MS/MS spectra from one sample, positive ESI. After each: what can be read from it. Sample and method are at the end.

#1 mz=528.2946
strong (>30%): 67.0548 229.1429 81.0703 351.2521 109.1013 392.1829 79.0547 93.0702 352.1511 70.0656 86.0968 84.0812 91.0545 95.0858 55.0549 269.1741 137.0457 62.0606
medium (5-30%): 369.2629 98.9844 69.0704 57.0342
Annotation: Formula candidates: C30H42NO7+ (92% of fragment height). If C30H42NO7+: main product ions: 369.2629 C21H37O5+, 351.2521 C21H35O4+, 269.1741 C15H25O4+, 229.1429 C12H21O4+, 137.0457 C4H9O5+, 109.1013 C8H13+, 95.0858 C7H11+, 93.0702 C7H9+, 91.0545 C7H7+, 86.0968 C5H12N+, 84.0812 C5H10N+, 81.0703 C6H9+, 79.0547 C6H7+, 70.0656 C4H8N+, 69.0704 C5H9+, 67.0548 C5H7+, 62.0606 C2H8NO+, 57.0342 C3H5O+, 55.0549 C4H7+. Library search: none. Retention time: 147 s.

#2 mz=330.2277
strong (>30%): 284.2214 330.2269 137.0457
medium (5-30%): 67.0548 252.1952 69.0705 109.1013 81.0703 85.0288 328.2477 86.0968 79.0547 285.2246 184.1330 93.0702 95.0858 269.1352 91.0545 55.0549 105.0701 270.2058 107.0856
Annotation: Likely formula C17H31NO5 ([M+H]+, ion C17H32NO5+). Estimated probability 0.89. Retention time: 147 s.
Peaks: 55.0549: C4H7+; 67.0548: C5H7+; 69.0705: C5H9+; 79.0547: C6H7+; 81.0703: C6H9+; 85.0288: C4H5O2+; 86.0968: C5H12N+; 91.0545: C7H7+; 93.0702: C7H9+; 95.0858: C7H11+; 105.0701: C8H9+; 107.0856: C8H11+; 109.1013: C8H13+; 137.0457: C4H9O5+; 184.1330: C10H18NO2+; 252.1952: C15H26NO2+; 270.2058: C15H28NO3+; 284.2214: C16H30NO3+; 330.2269: precursor

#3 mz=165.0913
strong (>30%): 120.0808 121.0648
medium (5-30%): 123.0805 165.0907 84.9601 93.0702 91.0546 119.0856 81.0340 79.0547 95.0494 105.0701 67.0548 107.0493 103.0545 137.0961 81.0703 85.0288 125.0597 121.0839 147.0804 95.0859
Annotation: Losses from the precursor: C2H2O to 123.0805, CH2O2 to 119.0856. Small ions: 137.0961 C9H13O+, 125.0597 C7H9O2+, 123.0805 C8H11O+, 121.0648 C8H9O+, 120.0808 C8H10N+, 119.0856 C9H11+, 107.0493 C7H7O+, 105.0701 C8H9+, 103.0545 C8H7+, 95.0859 C7H11+, 95.0494 C6H7O+, 93.0702 C7H9+, 91.0546 C7H7+, 85.0288 C4H5O2+, 81.0703 C6H9+, 81.0340 C5H5O+, 79.0547 C6H7+, 67.0548 C5H7+. Often a marker: 120.0808 (phenylalanine immonium); isomers are possible. Formula: undetermined. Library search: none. Retention time: 147 s.

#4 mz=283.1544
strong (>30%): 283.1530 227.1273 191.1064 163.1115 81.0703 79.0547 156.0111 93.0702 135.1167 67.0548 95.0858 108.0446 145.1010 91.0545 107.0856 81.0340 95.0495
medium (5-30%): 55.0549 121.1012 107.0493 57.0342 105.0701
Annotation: Likely formula C15H22O5 ([M+H]+, ion C15H23O5+). Estimated probability 0.79. Retention time: 148 s.
Peaks: 55.0549: C4H7+; 57.0342: C3H5O+; 67.0548: C5H7+; 79.0547: C6H7+; 81.0340: C5H5O+; 81.0703: C6H9+; 91.0545: C7H7+; 93.0702: C7H9+; 95.0495: C6H7O+; 95.0858: C7H11+; 105.0701: C8H9+; 107.0493: C7H7O+; 107.0856: C8H11+; 135.1167: C10H15+; 145.1010: C11H13+; 163.1115: C11H15O+; 191.1064: C12H15O2+; 227.1273: C12H19O4+; 283.1530: precursor

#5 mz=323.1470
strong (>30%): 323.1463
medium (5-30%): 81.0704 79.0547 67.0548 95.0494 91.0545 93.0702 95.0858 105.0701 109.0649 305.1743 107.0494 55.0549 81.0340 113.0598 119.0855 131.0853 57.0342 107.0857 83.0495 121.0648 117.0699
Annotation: Ion formula probably C15H24NaO6+. This spectrum alone may not be enough to confirm it. Estimated probability 0.52. Retention time: 148 s.
Peaks: 55.0549: C4H7+; 57.0342: C3H5O+; 67.0548: C5H7+; 79.0547: C6H7+; 81.0340: C5H5O+; 81.0704: C6H9+; 83.0495: C5H7O+; 91.0545: C7H7+; 93.0702: C7H9+; 95.0494: C6H7O+; 95.0858: C7H11+; 105.0701: C8H9+; 107.0494: C7H7O+; 107.0857: C8H11+; 109.0649: C7H9O+; 113.0598: C6H9O2+; 117.0699: C9H9+; 119.0855: C9H11+; 121.0648: C8H9O+; 131.0853: C10H11+; 323.1463: precursor

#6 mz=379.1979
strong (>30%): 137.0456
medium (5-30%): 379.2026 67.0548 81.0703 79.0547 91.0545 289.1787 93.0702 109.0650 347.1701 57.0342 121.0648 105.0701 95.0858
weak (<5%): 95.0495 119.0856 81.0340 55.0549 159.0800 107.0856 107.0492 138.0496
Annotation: Small ions: 121.0648 C8H9O+, 109.0650 C7H9O+, 105.0701 C8H9+, 95.0858 C7H11+, 93.0702 C7H9+, 91.0545 C7H7+, 81.0703 C6H9+, 79.0547 C6H7+, 67.0548 C5H7+, 57.0342 C3H5O+. Formula: undetermined. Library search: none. Retention time: 148 s.

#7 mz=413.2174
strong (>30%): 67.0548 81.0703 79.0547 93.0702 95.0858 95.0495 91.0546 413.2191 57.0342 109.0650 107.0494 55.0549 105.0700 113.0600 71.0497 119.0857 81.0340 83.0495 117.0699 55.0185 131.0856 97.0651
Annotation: Formula candidates: C22H29N4O4+ (100% of fragment height). If right, neutral C22H28N4O4, [M+H]+. If C22H29N4O4+: fragment formulas: 131.0856 C10H11+, 119.0857 C9H11+, 117.0699 C9H9+, 113.0600 C6H9O2+, 109.0650 C7H9O+, 107.0494 C7H7O+, 105.0700 C8H9+, 97.0651 C6H9O+, 95.0858 C7H11+, 95.0495 C6H7O+, 93.0702 C7H9+, 91.0546 C7H7+, 83.0495 C5H7O+, 81.0703 C6H9+, 81.0340 C5H5O+, 79.0547 C6H7+, 71.0497 C4H7O+, 67.0548 C5H7+, 57.0342 C3H5O+, 55.0549 C4H7+, 55.0185 C3H3O+. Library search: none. Retention time: 148 s.

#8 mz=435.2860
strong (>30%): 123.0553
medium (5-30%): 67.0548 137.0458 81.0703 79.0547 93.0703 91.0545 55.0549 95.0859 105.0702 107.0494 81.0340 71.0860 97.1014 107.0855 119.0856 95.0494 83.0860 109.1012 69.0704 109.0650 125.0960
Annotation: Small ions: 137.0458 C5H5N4O+, 123.0553 C6H7N2O+, 119.0856 C9H11+, 109.1012 C8H13+, 109.0650 C7H9O+, 107.0855 C8H11+, 107.0494 C7H7O+, 105.0702 C8H9+, 97.1014 C7H13+, 95.0859 C7H11+, 95.0494 C6H7O+, 93.0703 C7H9+, 91.0545 C7H7+, 83.0860 C6H11+, 81.0703 C6H9+, 81.0340 C5H5O+, 79.0547 C6H7+, 71.0860 C5H11+, 69.0704 C5H9+, 67.0548 C5H7+, 55.0549 C4H7+. Formula candidates: C25H35N6O+ (100% of fragment height). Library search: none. Retention time: 149 s.

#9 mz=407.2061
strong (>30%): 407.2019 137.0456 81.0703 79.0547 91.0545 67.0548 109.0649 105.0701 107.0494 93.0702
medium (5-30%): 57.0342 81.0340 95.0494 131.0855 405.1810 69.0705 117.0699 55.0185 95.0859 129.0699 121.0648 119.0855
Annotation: Small ions: 131.0855 C10H11+, 129.0699 C10H9+, 121.0648 C8H9O+, 119.0855 C9H11+, 117.0699 C9H9+, 109.0649 C7H9O+, 107.0494 C7H7O+, 105.0701 C8H9+, 95.0859 C7H11+, 95.0494 C6H7O+, 93.0702 C7H9+, 91.0545 C7H7+, 81.0703 C6H9+, 81.0340 C5H5O+, 79.0547 C6H7+, 69.0705 C5H9+, 67.0548 C5H7+, 57.0342 C3H5O+, 55.0185 C3H3O+. Often a marker: 91.0545 (benzyl or tropylium); isomers are possible. Formula: undetermined. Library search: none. Retention time: 150 s.

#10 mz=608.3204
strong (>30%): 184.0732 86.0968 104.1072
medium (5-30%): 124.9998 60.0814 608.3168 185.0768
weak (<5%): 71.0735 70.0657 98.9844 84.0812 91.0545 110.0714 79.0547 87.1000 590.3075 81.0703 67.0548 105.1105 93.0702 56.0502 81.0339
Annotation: Formula candidates: C28H51NO11P+ (88% of fragment height). If right, neutral C28H50NO11P, [M+H]+. If C28H51NO11P+: peaks explained: 184.0732 C5H15NO4P+, 124.9998 C2H6O4P+, 104.1072 C5H14NO+, 86.0968 C5H12N+, 70.0657 C4H8N+, 60.0814 C3H10N+. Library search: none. Retention time: 150 s.

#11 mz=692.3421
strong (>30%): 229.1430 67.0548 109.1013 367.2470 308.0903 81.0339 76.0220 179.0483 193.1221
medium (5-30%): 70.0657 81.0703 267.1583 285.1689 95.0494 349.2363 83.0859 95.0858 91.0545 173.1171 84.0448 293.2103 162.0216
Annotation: Small ions: 109.1013 C8H13+, 95.0858 C7H11+, 95.0494 C6H7O+, 91.0545 C7H7+, 84.0448 C4H6NO+, 83.0859 C6H11+, 81.0703 C6H9+, 81.0339 C5H5O+, 70.0657 C4H8N+, 67.0548 C5H7+. Often a marker: 91.0545 (benzyl or tropylium), 84.0448 (glutamate or glutamine fragment), 70.0657 (proline immonium); isomers are possible. Formula candidates: C34H55NNaO10S+ (95% of fragment height). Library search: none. Retention time: 150 s.

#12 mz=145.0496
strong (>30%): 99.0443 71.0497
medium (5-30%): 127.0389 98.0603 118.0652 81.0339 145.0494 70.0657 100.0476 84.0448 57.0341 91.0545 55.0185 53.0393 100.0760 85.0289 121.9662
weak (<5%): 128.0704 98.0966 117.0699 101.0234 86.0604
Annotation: Losses from the precursor: H2O to 127.0389, CH2O2 to 99.0443, CH2O2 + H2O to 81.0339, C2H2O3 to 71.0497. Small ions: 127.0389 C6H7O3+, 99.0443 C5H7O2+, 91.0545 C7H7+, 85.0289 C4H5O2+, 84.0448 C4H6NO+, 81.0339 C5H5O+, 71.0497 C4H7O+, 57.0341 C3H5O+, 55.0185 C3H3O+, 53.0393 C4H5+. Formula: undetermined. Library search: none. Retention time: 151 s.

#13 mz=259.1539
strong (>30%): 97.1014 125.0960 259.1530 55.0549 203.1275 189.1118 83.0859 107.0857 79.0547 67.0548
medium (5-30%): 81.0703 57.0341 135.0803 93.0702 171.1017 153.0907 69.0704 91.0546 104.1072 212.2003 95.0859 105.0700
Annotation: Likely formula C13H22O5 ([M+H]+, ion C13H23O5+). Estimated probability 0.85. Retention time: 151 s.
Chance of each structure for C13H22O5 [M+H]+: COC(=O)CCCCCCCC(=O)OCC1CO1 (in silico) 5%; 9-[(3-methyloxiran-2-yl)methoxy]-9-oxononanoic acid, CC1OC1COC(=O)CCCCCCCC(=O)O 4%; 10-(oxiran-2-ylmethoxy)-10-oxodecanoic acid, O=C(O)CCCCCCCCC(=O)OCC1CO1 3%; none of these 88%
Peaks: 55.0549: C4H7+; 57.0341: C3H5O+; 67.0548: C5H7+; 69.0704: C5H9+; 79.0547: C6H7+; 81.0703: C6H9+; 83.0859: C6H11+; 91.0546: C7H7+; 93.0702: C7H9+; 95.0859: C7H11+; 97.1014: C7H13+; 105.0700: C8H9+; 107.0857: C8H11+; 125.0960: C8H13O+; 135.0803: C9H11O+; 153.0907: C9H13O2+; 171.1017: C9H15O3+; 189.1118: C9H17O4+; 203.1275: C10H19O4+; 259.1530: precursor

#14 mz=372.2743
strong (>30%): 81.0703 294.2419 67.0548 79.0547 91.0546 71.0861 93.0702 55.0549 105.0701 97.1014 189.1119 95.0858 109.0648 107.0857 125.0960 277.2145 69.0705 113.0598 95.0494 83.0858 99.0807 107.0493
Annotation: Likely formula C20H34O5 ([M+NH4]+, ion C20H38NO5+). Estimated probability 0.76. Retention time: 151 s.
Peaks: 55.0549: C4H7+; 67.0548: C5H7+; 69.0705: C5H9+; 71.0861: C5H11+; 79.0547: C6H7+; 81.0703: C6H9+; 83.0858: C6H11+; 91.0546: C7H7+; 93.0702: C7H9+; 95.0494: C6H7O+; 95.0858: C7H11+; 97.1014: C7H13+; 99.0807: C6H11O+; 105.0701: C8H9+; 107.0493: C7H7O+; 107.0857: C8H11+; 109.0648: C7H9O+; 113.0598: C6H9O2+; 125.0960: C8H13O+; 189.1119: C9H17O4+

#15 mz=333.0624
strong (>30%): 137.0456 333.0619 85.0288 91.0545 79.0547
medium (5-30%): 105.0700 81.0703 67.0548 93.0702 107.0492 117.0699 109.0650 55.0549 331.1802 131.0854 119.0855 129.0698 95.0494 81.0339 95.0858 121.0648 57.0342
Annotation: Small ions: 131.0854 C10H11+, 129.0698 C10H9+, 121.0648 C8H9O+, 119.0855 C9H11+, 117.0699 C9H9+, 109.0650 C7H9O+, 107.0492 C7H7O+, 105.0700 C8H9+, 95.0858 C7H11+, 95.0494 C6H7O+, 93.0702 C7H9+, 91.0545 C7H7+, 85.0288 C4H5O2+, 81.0703 C6H9+, 81.0339 C5H5O+, 79.0547 C6H7+, 67.0548 C5H7+, 57.0342 C3H5O+, 55.0549 C4H7+. Often a marker: 91.0545 (benzyl or tropylium); isomers are possible. Formula candidates: C12H12F3N4O2S+ (96% of fragment height). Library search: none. Retention time: 152 s.

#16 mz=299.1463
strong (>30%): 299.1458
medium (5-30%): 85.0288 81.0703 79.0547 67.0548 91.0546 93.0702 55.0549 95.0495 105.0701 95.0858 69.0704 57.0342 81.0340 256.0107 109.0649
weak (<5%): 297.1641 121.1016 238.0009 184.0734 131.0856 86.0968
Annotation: Small ions: 131.0856 C10H11+, 109.0649 C7H9O+, 105.0701 C8H9+, 95.0858 C7H11+, 95.0495 C6H7O+, 93.0702 C7H9+, 91.0546 C7H7+, 86.0968 C5H12N+, 85.0288 C4H5O2+, 81.0703 C6H9+, 81.0340 C5H5O+, 79.0547 C6H7+, 69.0704 C5H9+, 67.0548 C5H7+, 57.0342 C3H5O+, 55.0549 C4H7+. Often a marker: 91.0546 (benzyl or tropylium); isomers are possible. Formula: undetermined. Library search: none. Retention time: 152 s.

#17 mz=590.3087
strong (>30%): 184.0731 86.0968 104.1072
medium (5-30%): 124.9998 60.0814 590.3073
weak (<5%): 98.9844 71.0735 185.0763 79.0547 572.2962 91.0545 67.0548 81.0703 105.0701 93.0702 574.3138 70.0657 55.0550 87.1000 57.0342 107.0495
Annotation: Ion formula probably C28H49NO10P+. Estimated probability 0.75. Retention time: 153 s.
Peaks: 60.0814: C3H10N+; 86.0968: C5H12N+; 98.9844: H4O4P+; 104.1072: C5H14NO+; 124.9998: C2H6O4P+; 184.0731: C5H15NO4P+; 590.3073: precursor

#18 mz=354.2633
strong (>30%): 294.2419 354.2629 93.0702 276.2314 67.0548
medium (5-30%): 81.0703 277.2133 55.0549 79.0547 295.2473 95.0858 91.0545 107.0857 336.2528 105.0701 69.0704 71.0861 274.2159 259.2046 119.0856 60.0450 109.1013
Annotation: The ion is C20H36NO4+. Estimated probability 1.00. Retention time: 153 s.
Peaks: 55.0549: C4H7+; 60.0450: C2H6NO+; 67.0548: C5H7+; 69.0704: C5H9+; 71.0861: C5H11+; 79.0547: C6H7+; 81.0703: C6H9+; 91.0545: C7H7+; 93.0702: C7H9+; 95.0858: C7H11+; 105.0701: C8H9+; 107.0857: C8H11+; 109.1013: C8H13+; 119.0856: C9H11+; 274.2159: C18H28NO+; 336.2528: C20H34NO3+; 354.2629: precursor

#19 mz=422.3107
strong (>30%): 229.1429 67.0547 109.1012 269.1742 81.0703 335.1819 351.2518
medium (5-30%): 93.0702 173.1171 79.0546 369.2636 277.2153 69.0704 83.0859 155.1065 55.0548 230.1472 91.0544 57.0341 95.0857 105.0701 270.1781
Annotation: Likely the lipid MG 18:1;O3 (C21H40O7, [M+NH4]+). Estimated probability 0.71. Retention time: 153 s.
Peaks: 55.0548: C4H7+; 57.0341: C3H5O+; 67.0547: C5H7+; 69.0704: C5H9+; 79.0546: C6H7+; 81.0703: C6H9+; 83.0859: C6H11+; 91.0544: C7H7+; 93.0702: C7H9+; 95.0857: C7H11+; 105.0701: C8H9+; 109.1012: C8H13+; 155.1065: C9H15O2+; 173.1171: C9H17O3+; 229.1429: C12H21O4+; 369.2636: C21H37O5+

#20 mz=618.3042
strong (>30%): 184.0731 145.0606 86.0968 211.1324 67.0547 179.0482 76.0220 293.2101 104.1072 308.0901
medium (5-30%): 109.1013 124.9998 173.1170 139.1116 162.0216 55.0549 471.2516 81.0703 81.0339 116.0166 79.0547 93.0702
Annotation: Small ions: 145.0606 C5H9N2O3+, 109.1013 C8H13+, 104.1072 C5H14NO+, 93.0702 C7H9+, 86.0968 C5H12N+, 81.0703 C6H9+, 81.0339 C5H5O+, 79.0547 C6H7+, 67.0547 C5H7+, 55.0549 C4H7+. Often a marker: 104.1072 (choline); isomers are possible. Formula candidates: C28H48N3O10S+ (96% of fragment height). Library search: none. Retention time: 154 s.

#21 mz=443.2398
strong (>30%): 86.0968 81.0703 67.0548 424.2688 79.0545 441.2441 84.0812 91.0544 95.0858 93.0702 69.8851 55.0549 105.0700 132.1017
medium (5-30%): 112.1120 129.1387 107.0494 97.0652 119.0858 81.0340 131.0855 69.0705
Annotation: Small ions: 131.0855 C10H11+, 129.1387 C7H17N2+, 119.0858 C9H11+, 112.1120 C7H14N+, 107.0494 C7H7O+, 105.0700 C8H9+, 97.0652 C6H9O+, 95.0858 C7H11+, 93.0702 C7H9+, 91.0544 C7H7+, 86.0968 C5H12N+, 84.0812 C5H10N+, 81.0703 C6H9+, 81.0340 C5H5O+, 79.0545 C6H7+, 69.0705 C5H9+, 67.0548 C5H7+, 55.0549 C4H7+. Often a marker: 91.0544 (benzyl or tropylium), 86.0968 (leucine or isoleucine immonium), 84.0812 (lysine or pipecolate immonium); isomers are possible. Formula: undetermined. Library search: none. Retention time: 154 s.

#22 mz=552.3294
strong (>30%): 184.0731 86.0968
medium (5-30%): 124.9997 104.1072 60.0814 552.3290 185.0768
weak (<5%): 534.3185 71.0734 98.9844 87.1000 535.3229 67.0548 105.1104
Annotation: Tentatively the lipid LPC 18:2;O2 (C26H50NO9P, [M+H]+). Estimated probability 0.90. Retention time: 154 s.
Peaks: 60.0814: C3H10N+; 86.0968: C5H12N+; 104.1072: C5H14NO+; 124.9997: C2H6O4P+; 184.0731: C5H15NO4P+; 534.3185: C26H49NO8P+; 552.3290: precursor

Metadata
Species: Mus musculus
Instrument: Q Exactive Plus
Preparation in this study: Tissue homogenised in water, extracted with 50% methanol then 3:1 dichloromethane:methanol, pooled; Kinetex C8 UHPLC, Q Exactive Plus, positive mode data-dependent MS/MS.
Material: oesophagus
Treatment: uninfected, no treatment
Method: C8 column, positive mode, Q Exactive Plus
Health: healthy
Strain: C3H/HeJ
Time: 17 days after infection
Data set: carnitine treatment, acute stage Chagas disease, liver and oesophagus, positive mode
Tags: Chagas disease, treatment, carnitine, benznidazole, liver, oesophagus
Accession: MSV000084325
